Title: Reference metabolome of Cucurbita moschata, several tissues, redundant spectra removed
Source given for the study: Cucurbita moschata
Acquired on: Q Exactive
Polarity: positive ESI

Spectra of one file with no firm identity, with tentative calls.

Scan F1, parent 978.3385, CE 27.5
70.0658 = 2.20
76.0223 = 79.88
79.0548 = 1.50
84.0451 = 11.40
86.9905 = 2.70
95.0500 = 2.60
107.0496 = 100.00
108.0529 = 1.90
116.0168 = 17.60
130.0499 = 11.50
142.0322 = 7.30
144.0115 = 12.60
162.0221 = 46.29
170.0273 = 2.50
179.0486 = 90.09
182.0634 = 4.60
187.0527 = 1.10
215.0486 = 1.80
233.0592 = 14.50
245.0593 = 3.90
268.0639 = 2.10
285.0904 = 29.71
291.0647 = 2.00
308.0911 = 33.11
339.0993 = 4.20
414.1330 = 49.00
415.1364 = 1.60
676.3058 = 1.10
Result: Small ions: 130.0499 C5H8NO3+, 107.0496 C7H7O+, 84.0451 C4H6NO+.

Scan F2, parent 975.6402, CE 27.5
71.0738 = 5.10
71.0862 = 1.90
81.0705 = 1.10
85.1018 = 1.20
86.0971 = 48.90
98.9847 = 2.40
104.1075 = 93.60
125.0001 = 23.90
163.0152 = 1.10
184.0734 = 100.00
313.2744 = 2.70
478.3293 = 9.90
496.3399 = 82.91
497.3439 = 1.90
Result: Small ions: 104.1075 C5H14NO+, 86.0971 C5H12N+.

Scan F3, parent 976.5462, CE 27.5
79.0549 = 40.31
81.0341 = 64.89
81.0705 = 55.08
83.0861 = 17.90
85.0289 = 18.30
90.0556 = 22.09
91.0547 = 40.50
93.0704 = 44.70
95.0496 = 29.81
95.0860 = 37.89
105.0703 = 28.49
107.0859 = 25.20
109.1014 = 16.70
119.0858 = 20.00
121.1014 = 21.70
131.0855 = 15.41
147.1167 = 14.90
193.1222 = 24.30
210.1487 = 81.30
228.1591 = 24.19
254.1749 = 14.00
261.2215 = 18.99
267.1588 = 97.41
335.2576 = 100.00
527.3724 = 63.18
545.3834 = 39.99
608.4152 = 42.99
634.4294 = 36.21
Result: Ion formula probably C48H82NO19+.
Peaks: m/z 79.0549 C6H7+; m/z 81.0341 C5H5O+; m/z 81.0705 C6H9+; m/z 83.0861 C6H11+; m/z 85.0289 C4H5O2+; m/z 91.0547 C7H7+; m/z 93.0704 C7H9+; m/z 95.0496 C6H7O+; m/z 95.0860 C7H11+; m/z 105.0703 C8H9+; m/z 107.0859 C8H11+; m/z 109.1014 C8H13+; m/z 119.0858 C9H11+; m/z 121.1014 C9H13+; m/z 131.0855 C10H11+; m/z 147.1167 C11H15+; m/z 193.1222 C12H17O2+; m/z 210.1487 C12H20NO2+; m/z 228.1591 C12H22NO3+; m/z 254.1749 C14H24NO3+; m/z 261.2215 C18H29O+; m/z 267.1588 C15H23O4+; m/z 545.3834 C33H53O6+
